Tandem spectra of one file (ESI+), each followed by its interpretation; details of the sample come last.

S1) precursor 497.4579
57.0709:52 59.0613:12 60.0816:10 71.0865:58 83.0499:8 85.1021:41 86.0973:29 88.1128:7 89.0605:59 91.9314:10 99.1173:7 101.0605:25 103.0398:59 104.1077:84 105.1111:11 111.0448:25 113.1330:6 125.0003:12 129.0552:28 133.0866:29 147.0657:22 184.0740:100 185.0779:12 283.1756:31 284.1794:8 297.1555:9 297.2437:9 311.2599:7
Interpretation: Fragments with one fitting formula: 113.1330 C8H17+, 104.1077 C5H14NO+, 103.0398 C4H7O3+, 99.1173 C7H15+, 89.0605 C4H9O2+, 88.1128 C5H14N+, 86.0973 C5H12N+, 85.1021 C6H13+, 71.0865 C5H11+, 60.0816 C3H10N+, 59.0613 C2H7N2+, 57.0709 C4H9+. Observed at 284 s.

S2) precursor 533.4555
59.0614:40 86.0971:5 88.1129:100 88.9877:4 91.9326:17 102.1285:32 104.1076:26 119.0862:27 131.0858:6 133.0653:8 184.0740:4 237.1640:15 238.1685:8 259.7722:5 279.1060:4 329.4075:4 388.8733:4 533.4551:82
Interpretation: Ion formula C32H62NaO4+; adduct and structure open. This ion alone may not settle the call. Much of the strong signal is not assigned to this ion. Observed at 285 s.

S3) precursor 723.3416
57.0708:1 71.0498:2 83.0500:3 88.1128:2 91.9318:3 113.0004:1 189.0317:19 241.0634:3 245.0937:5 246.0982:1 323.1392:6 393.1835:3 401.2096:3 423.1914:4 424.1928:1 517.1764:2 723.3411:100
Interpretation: Tentative composition C35H58NaO10P2+. A better scan would help confirm this. (p = 0.67). Observed at 285 s.
Chance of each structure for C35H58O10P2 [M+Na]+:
COP(=O)(OC)OCC(CO)(CO)COP(=O)(Oc1ccc(C(C)(C)C)cc1C(C)(C)C)Oc1ccc(C(C)(C)C)cc1C(C)(C)C (in silico) 12%
other 88%
Peaks:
m/z 57.0708 C4H9+
m/z 71.0498 C4H7O+
m/z 83.0500 C5H7O+
m/z 723.3411 C35H58NaO10P2+ (precursor)

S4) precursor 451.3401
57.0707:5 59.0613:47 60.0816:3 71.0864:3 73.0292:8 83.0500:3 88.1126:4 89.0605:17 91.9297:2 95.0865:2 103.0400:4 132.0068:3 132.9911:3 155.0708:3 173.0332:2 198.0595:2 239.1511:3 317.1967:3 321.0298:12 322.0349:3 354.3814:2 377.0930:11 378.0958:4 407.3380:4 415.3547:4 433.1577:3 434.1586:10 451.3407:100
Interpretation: Fragments with one fitting formula: 103.0400 C4H7O3+, 89.0605 C4H9O2+, 88.1126 C5H14N+, 73.0292 C3H5O2+, 71.0864 C5H11+, 60.0816 C3H10N+, 59.0613 C2H7N2+, 57.0707 C4H9+. Observed at 286 s.

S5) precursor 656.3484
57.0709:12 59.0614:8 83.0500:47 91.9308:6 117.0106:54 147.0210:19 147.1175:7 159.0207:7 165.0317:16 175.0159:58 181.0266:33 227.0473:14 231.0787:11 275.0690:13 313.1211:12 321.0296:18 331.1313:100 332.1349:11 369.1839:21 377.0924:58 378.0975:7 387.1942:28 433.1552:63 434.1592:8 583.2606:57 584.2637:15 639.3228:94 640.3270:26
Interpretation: Neutral losses: NH3 to 639.3228. Fragments with one fitting formula: 147.1175 C11H15+, 59.0614 C2H7N2+, 57.0709 C4H9+. Observed at 287 s.

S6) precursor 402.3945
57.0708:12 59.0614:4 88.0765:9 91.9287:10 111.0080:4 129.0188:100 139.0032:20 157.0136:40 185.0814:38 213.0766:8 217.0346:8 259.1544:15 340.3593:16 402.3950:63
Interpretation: Tentative composition C24H52NO3+. This spectrum alone may not be enough to confirm it. Much of the strong signal is not assigned to this ion. Observed at 288 s.

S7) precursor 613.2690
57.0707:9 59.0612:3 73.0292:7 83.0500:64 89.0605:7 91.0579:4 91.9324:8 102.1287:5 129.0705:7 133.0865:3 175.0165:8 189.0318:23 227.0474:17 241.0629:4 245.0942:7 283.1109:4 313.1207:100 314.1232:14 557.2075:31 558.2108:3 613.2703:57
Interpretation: Neutral losses: C4H8 to 557.2075. Fragments with one fitting formula: 129.0705 C10H9+, 102.1287 C6H16N+, 89.0605 C4H9O2+, 73.0292 C3H5O2+, 57.0707 C4H9+. Observed at 290 s.

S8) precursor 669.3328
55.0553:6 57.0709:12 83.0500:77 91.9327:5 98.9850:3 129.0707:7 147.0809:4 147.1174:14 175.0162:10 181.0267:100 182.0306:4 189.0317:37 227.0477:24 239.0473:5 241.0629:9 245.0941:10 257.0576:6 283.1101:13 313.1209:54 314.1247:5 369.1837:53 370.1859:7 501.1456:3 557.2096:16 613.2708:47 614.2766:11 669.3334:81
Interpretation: Likely formula C34H54O9P2 ([M+H]+, ion C34H55O9P2+). (p = 0.85). Observed at 292 s.
Chance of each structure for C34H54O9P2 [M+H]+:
COP(=O)(OCC1(CO)COP(=O)(Oc2ccc(C(C)(C)C)cc2C(C)(C)C)OC1)Oc1ccc(C(C)(C)C)cc1C(C)(C)C (in silico) 19%
other 81%
Peaks:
m/z 55.0553 C4H7+
m/z 57.0709 C4H9+
m/z 83.0500 C5H7O+
m/z 129.0707 C10H9+
m/z 147.1174 C11H15+
m/z 175.0162 C6H8O4P+
m/z 181.0267 C5H10O5P+
m/z 189.0317 C7H10O4P+
m/z 227.0477 C10H12O4P+
m/z 241.0629 C11H14O4P+
m/z 245.0941 C11H18O4P+
m/z 257.0576 C11H14O5P+
m/z 283.1101 C14H20O4P+
m/z 313.1209 C15H22O5P+
m/z 369.1837 C19H30O5P+
m/z 557.2096 C26H39O9P2+
m/z 613.2708 C30H47O9P2+
m/z 669.3334 C34H55O9P2+ (precursor)

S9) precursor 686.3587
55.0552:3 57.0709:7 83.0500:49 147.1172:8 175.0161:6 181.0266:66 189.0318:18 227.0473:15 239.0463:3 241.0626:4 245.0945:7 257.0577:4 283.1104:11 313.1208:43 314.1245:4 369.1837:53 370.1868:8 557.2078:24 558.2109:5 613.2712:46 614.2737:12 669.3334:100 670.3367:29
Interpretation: Likely formula C34H54O9P2 ([M+NH4]+, ion C34H58NO9P2+). (p = 0.80). Observed at 293 s.
Peaks:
m/z 57.0709 C4H9+
m/z 83.0500 C5H7O+
m/z 147.1172 C11H15+
m/z 175.0161 C6H8O4P+
m/z 181.0266 C5H10O5P+
m/z 189.0318 C7H10O4P+
m/z 227.0473 C10H12O4P+
m/z 245.0945 C11H18O4P+
m/z 283.1104 C14H20O4P+
m/z 313.1208 C15H22O5P+
m/z 369.1837 C19H30O5P+
m/z 557.2078 C26H39O9P2+
m/z 613.2712 C30H47O9P2+
m/z 669.3334 C34H55O9P2+

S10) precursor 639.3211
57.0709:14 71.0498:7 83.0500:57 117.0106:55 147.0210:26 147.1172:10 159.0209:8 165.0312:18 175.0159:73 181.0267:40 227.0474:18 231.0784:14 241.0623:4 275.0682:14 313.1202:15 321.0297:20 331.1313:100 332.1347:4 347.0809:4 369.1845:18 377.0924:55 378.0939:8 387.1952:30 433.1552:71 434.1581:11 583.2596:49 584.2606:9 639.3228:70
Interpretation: Neutral losses: C4H8 to 583.2596. Fragments with one fitting formula: 147.1172 C11H15+, 57.0709 C4H9+. Observed at 293 s.

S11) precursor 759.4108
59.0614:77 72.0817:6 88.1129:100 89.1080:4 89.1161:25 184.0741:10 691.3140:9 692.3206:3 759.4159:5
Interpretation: Fragments with one fitting formula: 88.1129 C5H14N+, 72.0817 C4H10N+, 59.0614 C2H7N2+. Observed at 293 s.

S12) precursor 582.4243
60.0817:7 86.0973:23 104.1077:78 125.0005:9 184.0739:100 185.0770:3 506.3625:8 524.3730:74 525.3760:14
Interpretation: Fragments with one fitting formula: 104.1077 C5H14NO+, 86.0973 C5H12N+, 60.0817 C3H10N+. Observed at 293 s.

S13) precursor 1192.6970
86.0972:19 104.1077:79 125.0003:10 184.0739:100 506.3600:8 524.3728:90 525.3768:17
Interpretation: Fragments with one fitting formula: 104.1077 C5H14NO+, 86.0972 C5H12N+. Observed at 294 s.

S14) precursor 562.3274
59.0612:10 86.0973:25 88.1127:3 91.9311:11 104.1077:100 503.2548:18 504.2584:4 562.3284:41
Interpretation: A weak lead: LPC 18:0, C26H54NO7P, [M+K]+. (p = 0.55). Observed at 296 s.
Peaks:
m/z 86.0973 C5H12N+
m/z 104.1077 C5H14NO+
m/z 503.2548 C23H45KO7P+
m/z 562.3284 C26H54KNO7P+ (precursor)

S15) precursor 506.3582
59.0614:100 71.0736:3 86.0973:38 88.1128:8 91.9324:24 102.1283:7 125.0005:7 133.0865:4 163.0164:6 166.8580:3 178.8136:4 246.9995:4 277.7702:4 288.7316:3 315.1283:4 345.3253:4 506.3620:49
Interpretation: Tentative composition C26H53NO6P+. A better scan would help confirm this. Much of the strong signal is not assigned to this ion. Observed at 296 s.

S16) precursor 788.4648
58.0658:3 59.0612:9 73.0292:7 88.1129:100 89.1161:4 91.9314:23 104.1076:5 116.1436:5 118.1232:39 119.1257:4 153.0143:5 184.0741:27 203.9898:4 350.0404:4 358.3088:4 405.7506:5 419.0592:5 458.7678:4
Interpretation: Fragments with one fitting formula: 118.1232 C6H16NO+, 104.1076 C5H14NO+, 88.1129 C5H14N+, 73.0292 C3H5O2+, 59.0612 C2H7N2+. Observed at 296 s.

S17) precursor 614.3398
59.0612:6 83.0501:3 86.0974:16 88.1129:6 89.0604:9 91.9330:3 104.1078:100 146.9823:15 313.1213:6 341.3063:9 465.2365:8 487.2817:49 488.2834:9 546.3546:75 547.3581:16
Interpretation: Fragments with one fitting formula: 104.1078 C5H14NO+, 89.0604 C4H9O2+, 88.1129 C5H14N+, 86.0974 C5H12N+, 59.0612 C2H7N2+. Observed at 297 s.

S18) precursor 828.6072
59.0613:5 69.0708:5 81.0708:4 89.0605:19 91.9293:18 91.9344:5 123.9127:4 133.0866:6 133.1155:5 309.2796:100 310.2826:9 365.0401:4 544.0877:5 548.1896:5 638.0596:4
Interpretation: Tentatively CCCCCCCCC=CCCCCCCCC(=O)OCCOCCOCCOCCOCCOCCOCCOCCOCCOCCOCCOCCO or a related isomer (C42H82O14, [M+NH4]+). (p = 0.64). Observed at 298 s.
Chance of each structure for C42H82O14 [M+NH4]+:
CCCCCCCCC=CCCCCCCCC(=O)OCCOCCOCCOCCOCCOCCOCCOCCOCCOCCOCCOCCO 64%
other 36%
Peaks:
m/z 69.0708 C5H9+
m/z 89.0605 C4H9O2+
m/z 133.0866 C6H13O3+
m/z 309.2796 C20H37O2+

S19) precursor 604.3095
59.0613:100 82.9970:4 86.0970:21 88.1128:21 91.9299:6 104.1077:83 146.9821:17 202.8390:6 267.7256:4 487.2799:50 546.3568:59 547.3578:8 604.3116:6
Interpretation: Fragments with one fitting formula: 104.1077 C5H14NO+, 88.1128 C5H14N+, 86.0970 C5H12N+, 59.0613 C2H7N2+. Observed at 298 s.

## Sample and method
Species: Homo sapiens
MS platform: Q-Exactive
Preparation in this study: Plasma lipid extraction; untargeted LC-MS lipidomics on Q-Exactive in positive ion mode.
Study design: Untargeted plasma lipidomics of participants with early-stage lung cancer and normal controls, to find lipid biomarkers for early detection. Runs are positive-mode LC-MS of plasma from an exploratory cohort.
Clinical group: early-stage lung cancer
Material: plasma
Method: positive mode LC-MS, Q-Exactive
Title: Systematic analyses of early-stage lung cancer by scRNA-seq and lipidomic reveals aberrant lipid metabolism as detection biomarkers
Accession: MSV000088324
